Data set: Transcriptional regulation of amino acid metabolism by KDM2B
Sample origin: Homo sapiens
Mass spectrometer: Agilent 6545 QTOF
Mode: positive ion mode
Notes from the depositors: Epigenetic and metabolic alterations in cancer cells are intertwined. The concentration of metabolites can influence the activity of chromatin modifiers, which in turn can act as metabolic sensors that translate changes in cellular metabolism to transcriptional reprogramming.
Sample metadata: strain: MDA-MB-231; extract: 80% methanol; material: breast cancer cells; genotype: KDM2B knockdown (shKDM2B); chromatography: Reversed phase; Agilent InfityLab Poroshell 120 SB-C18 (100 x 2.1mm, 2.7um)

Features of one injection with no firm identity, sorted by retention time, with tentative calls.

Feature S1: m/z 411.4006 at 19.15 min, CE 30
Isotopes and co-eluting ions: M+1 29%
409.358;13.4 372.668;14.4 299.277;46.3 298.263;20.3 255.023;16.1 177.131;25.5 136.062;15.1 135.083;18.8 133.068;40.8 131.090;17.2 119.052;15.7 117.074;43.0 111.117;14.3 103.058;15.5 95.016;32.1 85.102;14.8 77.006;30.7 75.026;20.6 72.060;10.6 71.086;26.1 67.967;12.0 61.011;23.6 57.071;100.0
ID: Small ions: 136.062 C5H6N5+, 85.102 C6H13+, 71.086 C5H11+. No confident formula. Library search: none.

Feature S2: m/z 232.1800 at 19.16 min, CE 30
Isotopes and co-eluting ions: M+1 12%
232.181;100.0[C14H22N3+ precursor] 190.142;1.1 189.139;19.3[C12H17N2+ (loss of C2H5N)] 187.123;0.6 174.127;3.7 158.027;0.7 146.096;0.8
ID: Ion formula probably C14H22N3+. The call may need more than this one scan. Confidence 0.67.

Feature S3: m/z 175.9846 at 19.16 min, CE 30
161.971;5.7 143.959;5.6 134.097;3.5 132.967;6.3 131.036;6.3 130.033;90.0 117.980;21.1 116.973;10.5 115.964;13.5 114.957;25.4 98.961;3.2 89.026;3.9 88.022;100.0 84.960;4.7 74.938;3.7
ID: Likely inorganic or metal-containing ion. A better scan would help confirm this. Confidence 0.78.

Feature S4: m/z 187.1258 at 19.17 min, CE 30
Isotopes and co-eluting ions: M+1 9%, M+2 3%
187.127;96.5[C9H19N2S+ precursor] 172.993;3.4 143.155;5.1[C8H19N2+ (loss of CS)] 142.069;5.9[C7H12NS+ (loss of C2H7N)] 140.941;9.1 122.930;11.1 119.950;3.4 105.048;5.3[C3H9N2S+ (loss of C6H10)] 89.941;4.2 88.022;100.0[C3H6NS+ (loss of C6H13N)] 83.086;14.1[C6H11+] 58.066;3.8
ID: Tentatively 3-cyclohexyl-1,1-dimethylthiourea, CN(C)C(=S)NC1CCCCC1 (C9H18N2S, [M+H]+). Confidence 0.60.
Candidates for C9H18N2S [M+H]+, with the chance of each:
  3-cyclohexyl-1,1-dimethylthiourea, CN(C)C(=S)NC1CCCCC1, p=0.60
  something else, p=0.40

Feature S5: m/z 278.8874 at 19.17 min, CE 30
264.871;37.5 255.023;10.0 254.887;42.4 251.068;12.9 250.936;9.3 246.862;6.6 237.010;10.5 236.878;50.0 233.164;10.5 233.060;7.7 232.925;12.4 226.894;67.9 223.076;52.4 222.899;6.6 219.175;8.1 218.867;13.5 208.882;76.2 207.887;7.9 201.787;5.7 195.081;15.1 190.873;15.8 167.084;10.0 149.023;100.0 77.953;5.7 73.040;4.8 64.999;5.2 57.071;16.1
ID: Likely inorganic or metal-containing ion. Confidence 0.80.

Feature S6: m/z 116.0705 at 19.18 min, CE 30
116.071;29.6[C5H10NO2+ precursor] 102.971;7.7 88.076;31.6[C4H10NO+ (loss of CO)] 86.097;7.1 84.960;100.0 84.045;10.6[C4H6NO+ (loss of CH4O)] 72.045;17.3[C3H6NO+ (loss of C2H4O)] 70.066;61.4[C4H8N+ (loss of CH2O2)] 56.050;7.7[C3H6N+ (loss of C2H4O2)]
ID: C5H10NO2+; most likely C5H9NO2 as [M+H]+. No structure assigned. Confidence 0.87.

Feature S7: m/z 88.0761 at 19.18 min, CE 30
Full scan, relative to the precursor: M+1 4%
88.076;100.0[C4H10NO+ precursor] 72.999;3.3 70.066;25.9[C4H8N+ (loss of H2O)] 56.050;1.1[C3H6N+ (loss of CH4O)]
ID: Ion formula C4H10NO+; adduct and structure open. Confidence 0.92.
Candidates, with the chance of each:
  Diethanolamine, OCCNCCO as [M+H-H2O]+, p=0.28
  1,2-dimethylaziridin-2-ol, CN1CC1(C)O as [M+H]+, p=0.05
  2-(1-Aziridinyl)ethanol, OCCN1CC1 as [M+H]+, p=0.04
  something else, p=0.63

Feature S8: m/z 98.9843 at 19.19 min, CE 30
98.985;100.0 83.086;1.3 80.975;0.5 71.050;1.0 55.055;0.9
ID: Ion formula probably C2H4KO2+. Possibly formed in the source.

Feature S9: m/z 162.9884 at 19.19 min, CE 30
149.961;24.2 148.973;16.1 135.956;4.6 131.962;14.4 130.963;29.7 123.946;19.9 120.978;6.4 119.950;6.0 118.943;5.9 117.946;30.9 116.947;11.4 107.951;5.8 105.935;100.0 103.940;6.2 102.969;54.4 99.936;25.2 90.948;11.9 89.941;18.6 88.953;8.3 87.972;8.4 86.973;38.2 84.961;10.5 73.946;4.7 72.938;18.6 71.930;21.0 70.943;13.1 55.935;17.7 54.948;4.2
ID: Likely inorganic or metal-containing ion. Confidence 0.80.

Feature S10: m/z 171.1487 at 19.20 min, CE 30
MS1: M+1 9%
171.149;100.0[C9H19N2O+ precursor] 158.018;2.3 157.018;3.2 112.966;2.7 111.969;1.6 89.072;43.6[C3H9N2O+ (loss of C6H10)] 83.086;4.3[C6H11+ (loss of C3H8N2O)] 72.045;17.6[C3H6NO+ (loss of C6H13N)]
ID: Tentatively 3-Cyclohexyl-1,1-dimethylurea, CN(C)C(=O)NC1CCCCC1 (C9H18N2O, [M+H]+). Confidence 0.65.
Candidates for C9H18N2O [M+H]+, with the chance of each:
  3-Cyclohexyl-1,1-dimethylurea, CN(C)C(=O)NC1CCCCC1, p=0.65
  something else, p=0.35

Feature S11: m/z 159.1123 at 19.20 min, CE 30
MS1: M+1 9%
159.112;27.5[C7H15N2O2+ precursor] 145.991;4.1 127.980;4.9 114.055;46.9[C5H8NO2+ (loss of C2H7N)] 72.938;6.0 72.045;100.0[C3H6NO+ (loss of C4H9NO)] 70.029;3.2
ID: Tentatively N,N-dimethylmorpholine-4-carboxamide, CN(C)C(=O)N1CCOCC1 (C7H14N2O2, [M+H]+). Confidence 0.55.
Candidates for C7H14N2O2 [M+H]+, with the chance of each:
  N,N-dimethylmorpholine-4-carboxamide, CN(C)C(=O)N1CCOCC1, p=0.55
  something else, p=0.45

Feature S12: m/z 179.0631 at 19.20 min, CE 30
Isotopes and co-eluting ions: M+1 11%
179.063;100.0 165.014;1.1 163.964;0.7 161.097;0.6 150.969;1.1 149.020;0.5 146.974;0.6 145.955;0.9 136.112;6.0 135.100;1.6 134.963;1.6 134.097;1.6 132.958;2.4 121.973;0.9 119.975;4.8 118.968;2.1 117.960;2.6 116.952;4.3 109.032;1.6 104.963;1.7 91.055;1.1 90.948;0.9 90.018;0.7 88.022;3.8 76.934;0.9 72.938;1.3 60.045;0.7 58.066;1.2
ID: No confident formula. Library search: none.

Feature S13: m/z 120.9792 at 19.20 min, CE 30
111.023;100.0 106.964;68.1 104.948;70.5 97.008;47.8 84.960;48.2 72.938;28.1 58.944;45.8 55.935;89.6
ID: Likely inorganic or metal-containing ion. Confidence 0.80.

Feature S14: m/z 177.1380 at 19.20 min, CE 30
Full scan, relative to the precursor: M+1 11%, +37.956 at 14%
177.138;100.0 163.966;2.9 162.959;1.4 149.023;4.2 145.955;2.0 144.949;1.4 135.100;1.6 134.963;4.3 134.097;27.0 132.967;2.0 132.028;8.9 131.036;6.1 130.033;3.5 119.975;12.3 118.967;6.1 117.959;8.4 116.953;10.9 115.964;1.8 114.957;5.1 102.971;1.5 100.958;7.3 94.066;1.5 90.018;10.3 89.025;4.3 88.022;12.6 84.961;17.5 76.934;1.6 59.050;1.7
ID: Ion formula probably C11H17N2+. The call may need more than this one scan.

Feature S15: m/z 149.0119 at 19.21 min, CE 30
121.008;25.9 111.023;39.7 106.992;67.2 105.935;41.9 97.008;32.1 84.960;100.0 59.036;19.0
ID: Likely inorganic or metal-containing ion. A better scan would help confirm this. Confidence 0.78.
